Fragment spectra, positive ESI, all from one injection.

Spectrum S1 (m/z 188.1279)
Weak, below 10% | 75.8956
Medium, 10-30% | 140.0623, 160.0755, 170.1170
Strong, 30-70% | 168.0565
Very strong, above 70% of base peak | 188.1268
Ion formula C9H18NO3+; adduct and structure open. A better scan would help confirm this. RT = 3.5 min

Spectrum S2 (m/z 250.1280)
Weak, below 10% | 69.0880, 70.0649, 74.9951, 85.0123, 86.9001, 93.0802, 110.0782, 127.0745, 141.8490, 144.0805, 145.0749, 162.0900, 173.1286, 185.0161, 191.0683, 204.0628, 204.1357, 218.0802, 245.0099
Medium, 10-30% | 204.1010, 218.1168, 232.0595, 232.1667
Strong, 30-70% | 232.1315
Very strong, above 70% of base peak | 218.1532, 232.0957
Ion formula C10H20NO6+; adduct and structure open. A better scan would help confirm this. RT = 3.6 min

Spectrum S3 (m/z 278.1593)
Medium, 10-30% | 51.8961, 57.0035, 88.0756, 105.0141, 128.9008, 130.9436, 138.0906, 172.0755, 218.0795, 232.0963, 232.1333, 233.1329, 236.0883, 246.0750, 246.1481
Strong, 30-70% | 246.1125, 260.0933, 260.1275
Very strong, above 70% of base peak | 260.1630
Fragments with one fitting formula: 88.0756 C4H10NO+. RT = 3.6 min

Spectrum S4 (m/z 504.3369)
Weak, below 10% | 87.0435 [C4H7O2+], 107.0695 [C4H11O3+], 131.0694, 221.1384, 459.2784
Medium, 10-30% | 177.1115 [C8H17O4+]
Very strong, above 70% of base peak | 89.0592 [C4H9O2+], 133.0854 [C6H13O3+]
Tentatively CCOCCOCCOCCOCCOCCOCCOCCOCCOCCOCCO (C22H46O11, [M+NH4]+). Likely class: Organooxygen compounds. RT = 3.6 min.
Structure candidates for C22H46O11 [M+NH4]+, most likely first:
- CCOCCOCCOCCOCCOCCOCCOCCOCCOCCOCCO: 64%
- OCCOCCOCCOCCOCCCCOCCOCCOCCOCCOCCO: 3%
- none of these: 33%

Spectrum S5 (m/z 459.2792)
Weak, below 10% | 87.0436 [C4H7O2+], 107.0698 [C4H11O3+], 131.0700
Medium, 10-30% | 177.1117 [C8H17O4+]
Very strong, above 70% of base peak | 89.0593 [C4H9O2+], 133.0855 [C6H13O3+]
[M+H]+ of C20H42O11, probably decaethylene glycol, OCCOCCOCCOCCOCCOCCOCCOCCOCCOCCO. Likely class: Organooxygen compounds. RT = 3.6 min.
Structure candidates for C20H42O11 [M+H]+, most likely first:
- decaethylene glycol, OCCOCCOCCOCCOCCOCCOCCOCCOCCOCCO: 72%
- none of these: 28%

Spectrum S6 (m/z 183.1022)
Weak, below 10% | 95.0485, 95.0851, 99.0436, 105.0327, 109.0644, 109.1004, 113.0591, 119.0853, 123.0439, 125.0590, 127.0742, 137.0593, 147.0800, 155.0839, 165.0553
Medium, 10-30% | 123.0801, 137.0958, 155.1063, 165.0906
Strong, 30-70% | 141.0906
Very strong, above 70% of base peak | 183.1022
Mass differences fit H2O to 165.0906, CO to 155.1063, C2H2O to 141.0906, C2H4O2 to 123.0801. Fragments with one fitting formula: 165.0906 C10H13O2+, 155.1063 C9H15O2+, 141.0906 C8H13O2+, 137.0958 C9H13O+, 137.0593 C8H9O2+, 123.0801 C8H11O+, 123.0439 C7H7O2+, 119.0853 C9H11+, 109.0644 C7H9O+, 99.0436 C5H7O2+, 95.0851 C7H11+. RT = 3.7 min

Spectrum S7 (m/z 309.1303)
Weak, below 10% | 152.1068, 153.0530, 153.1101, 175.1113 [C12H15O+], 179.0678 [C8H12NaO3+], 181.0471 [C7H10NaO4+], 193.0841, 195.0634, 203.0700 [C12H11O3+], 203.1064 [C13H15O2+], 203.8554, 205.0834 [C10H14NaO3+], 207.1003 [C12H15O3+], 211.0586 [C10H11O5+ (loss of C4H11NaO)], 211.1518, 219.0994, 221.0798 [C12H13O4+ (loss of C2H9NaO2)], 221.1153, 231.1023, 235.0948 [C13H15O4+ (loss of CH7NaO2)], 245.1177, 247.0939 [C12H16NaO4+ (loss of C2H6O2)], 247.1298 [C13H20NaO3+ (loss of CH2O3)], 249.0739, 249.1088 [C12H18NaO4+ (loss of C2H4O2)], 251.0890 [C11H16NaO5+ (loss of C3H6O)], 263.0900, 263.1256, 265.1031 [C12H18NaO5+ (loss of C2H4O)], 265.1412, 273.1116, 277.0714, 277.1048, 291.0862
Medium, 10-30% | 291.1193 [C14H20NaO5+ (loss of H2O)]
Very strong, above 70% of base peak | 309.1309 [C14H22NaO6+ precursor]
Likely formula C14H22O6 ([M+Na]+, ion C14H22NaO6+). RT = 3.7 min

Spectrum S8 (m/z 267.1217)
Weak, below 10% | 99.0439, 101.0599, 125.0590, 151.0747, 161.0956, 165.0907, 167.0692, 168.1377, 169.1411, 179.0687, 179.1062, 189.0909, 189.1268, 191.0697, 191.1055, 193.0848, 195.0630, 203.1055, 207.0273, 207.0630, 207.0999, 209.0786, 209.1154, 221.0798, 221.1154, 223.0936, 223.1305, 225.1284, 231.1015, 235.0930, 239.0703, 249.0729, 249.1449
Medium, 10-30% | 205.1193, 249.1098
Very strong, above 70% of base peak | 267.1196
Mass differences fit H2O to 249.1098, 2 H2O to 231.1015, CH2O2 to 221.1154, C2H4O2 to 207.0999. RT = 3.7 min

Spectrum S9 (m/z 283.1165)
Weak, below 10% | 99.0433 [C5H7O2+], 137.0575 [C6H10NaO2+], 139.0362 [C5H8NaO3+], 139.0752 [C8H11O2+], 153.0520 [C6H10NaO3+], 153.0903 [C9H13O2+], 163.0746 [C10H11O2+], 163.1107 [C11H15O+], 165.0523 [C7H10NaO3+], 167.0687 [C9H11O3+], 177.0892, 179.0683, 181.0454, 181.0849 [C10H13O3+], 191.1059 [C12H15O2+ (loss of H5NaO4)], 195.0625 [C8H12NaO4+ (loss of C4H8O2)], 197.0420 [C7H10NaO5+ (loss of C5H10O)], 205.0844 [C12H13O3+ (loss of H7NaO3)], 205.1218, 207.1002 [C12H15O3+ (loss of H5NaO3)], 209.0781 [C9H14NaO4+ (loss of C3H6O2)], 215.0675, 219.1002, 219.1375, 221.1133 [C11H18NaO3+ (loss of CH2O3)], 227.0676, 229.1220, 237.1112, 247.0957, 247.1320, 255.0635, 265.1411
Medium, 10-30% | 223.0935 [C10H16NaO4+ (loss of C2H4O2)], 251.0880 [C11H16NaO5+ (loss of CH4O)], 265.1040 [C12H18NaO5+ (loss of H2O)]
Very strong, above 70% of base peak | 283.1141 [C12H20NaO6+ precursor]
Best ion formula, uncertain: C12H20NaO6+. RT = 3.7 min

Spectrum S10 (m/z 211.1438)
Weak, below 10% | 70.0648 [C4H8N+], 98.0596 [C5H8NO+], 99.0439 [C5H7O2+], 119.0851 [C9H11+ (loss of C2H8N2O2)], 123.0436 [C7H7O2+ (loss of C4H12N2)], 123.0804 [C8H11O+ (loss of C3H8N2O)], 133.1008 [C10H13+ (loss of CH6N2O2)], 137.0593 [C8H9O2+ (loss of C3H10N2)], 137.0960 [C9H13O+ (loss of C2H6N2O)], 147.1163, 151.0751 [C9H11O2+ (loss of C2H8N2)], 151.1114 [C10H15O+ (loss of CH4N2O)], 153.0544, 153.0909 [C9H13O2+ (loss of C2H6N2)], 165.0540, 165.0906 [C10H13O2+ (loss of CH6N2)], 165.1272, 179.0691, 183.1488 [C10H19N2O+ (loss of CO)], 193.0853, 193.1214
Medium, 10-30% | 86.0960 [C5H12N+]
Very strong, above 70% of base peak | 211.1438 [C11H19N2O2+ precursor]
[M+H]+ of C11H18N2O2; probably Cyclo(proline-leucine), CC(C)CC1NC(=O)C2CCCN2C1=O or a near isomer. Likely class: Carboxylic acids and derivatives. RT = 3.8 min.
Structure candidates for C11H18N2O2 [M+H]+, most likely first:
- Cyclo(proline-leucine), CC(C)CC1NC(=O)C2CCCN2C1=O: 77%
- none of these: 23%

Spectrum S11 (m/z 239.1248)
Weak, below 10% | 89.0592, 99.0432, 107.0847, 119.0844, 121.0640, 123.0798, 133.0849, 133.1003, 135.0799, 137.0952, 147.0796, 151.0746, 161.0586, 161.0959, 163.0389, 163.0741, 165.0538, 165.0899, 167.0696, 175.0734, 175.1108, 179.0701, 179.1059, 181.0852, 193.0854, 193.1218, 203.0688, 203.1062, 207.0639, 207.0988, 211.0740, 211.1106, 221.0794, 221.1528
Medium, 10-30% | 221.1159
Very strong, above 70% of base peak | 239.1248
Best ion formula, uncertain: C11H20NaO4+. The call may need more than this one scan. RT = 3.9 min

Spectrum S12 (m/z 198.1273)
Weak, below 10% | 106.0647 [C7H8N+ (loss of C7H8)], 136.1191
Medium, 10-30% | 180.1113, 181.1006 [C14H13+ (loss of NH3)]
Very strong, above 70% of base peak | 91.0538 [C7H7+], 198.1260 [C14H16N+ precursor]
Ion formula C14H16N+; adduct and structure open. Likely class: Benzene and substituted derivatives. A better scan would help confirm this. RT = 3.9 min

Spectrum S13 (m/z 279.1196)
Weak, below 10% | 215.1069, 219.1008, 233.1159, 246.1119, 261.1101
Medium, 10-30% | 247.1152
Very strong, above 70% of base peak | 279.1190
Best ion formula, uncertain: C13H20NaO5+. Another ion of the same compound would help confirm this. RT = 3.9 min

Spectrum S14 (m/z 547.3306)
Weak, below 10% | 107.0696 [C4H11O3+], 131.0698 [C6H11O3+]
Medium, 10-30% | 87.0435 [C4H7O2+], 177.1112 [C8H17O4+]
Very strong, above 70% of base peak | 89.0591 [C4H9O2+], 133.0853 [C6H13O3+]
[M+H]+ of C24H50O13, probably dodecaethylene glycol, OCCOCCOCCOCCOCCOCCOCCOCCOCCOCCOCCOCCO. Likely class: Organooxygen compounds. RT = 4.0 min.
Structure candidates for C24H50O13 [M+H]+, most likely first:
- dodecaethylene glycol, OCCOCCOCCOCCOCCOCCOCCOCCOCCOCCOCCOCCO: 84%
- none of these: 16%

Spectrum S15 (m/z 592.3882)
Weak, below 10% | 87.0436 [C4H7O2+], 107.0698 [C4H11O3+], 131.0700
Medium, 10-30% | 177.1118 [C8H17O4+]
Very strong, above 70% of base peak | 89.0593 [C4H9O2+], 133.0856 [C6H13O3+]
Likely formula C26H54O13 ([M+NH4]+, ion C26H58NO13+). Likely class: Organooxygen compounds. RT = 4.0 min.
Structure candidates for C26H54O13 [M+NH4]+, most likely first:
- CCOCCOCCOCCOCCOCCOCCOCCOCCOCCOCCOCCOCCO: 43%
- OCCOCCOCCOCCOCCOCCCCOCCOCCOCCOCCOCCOCCO: 5%
- none of these: 52%

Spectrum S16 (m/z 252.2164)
Weak, below 10% | 50.0104, 56.0705, 58.9888, 61.9693, 67.0455, 84.0519, 108.8553, 138.1271, 189.1485 [C10H21O3+ (loss of C2H9NO)], 194.0846, 224.1287, 245.1609
Medium, 10-30% | 59.0468, 60.0531, 118.0943, 178.0856, 220.1695, 229.1417, 234.0771, 234.1142, 234.1470, 234.1842
Strong, 30-70% | 59.0497 [C3H7O+], 117.0905 [C6H13O2+], 207.1584 [C10H23O4+ (loss of C2H7N)]
Very strong, above 70% of base peak | 73.0643 [C4H9O+], 131.1061 [C7H15O2+]
Likely formula C12H26O4 ([M+NH4]+, ion C12H30NO4+). RT = 4.1 min.
Structure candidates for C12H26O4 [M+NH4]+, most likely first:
- 1-ethoxy-2-[2-(2-methoxypropoxy)propoxy]propane, CCOCC(C)OCC(C)OCC(C)OC: 6%
- 2-[2-(2-ethoxypropoxy)propoxy]-1-methoxypropane, CCOC(C)COC(C)COC(C)COC: 5%
- none of these: 89%

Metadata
Source given for the study: environmental samples
Acquired on: LTQ Orbitrap Elite
Sample metadata: material: sea spray aerosol on filter
Dataset: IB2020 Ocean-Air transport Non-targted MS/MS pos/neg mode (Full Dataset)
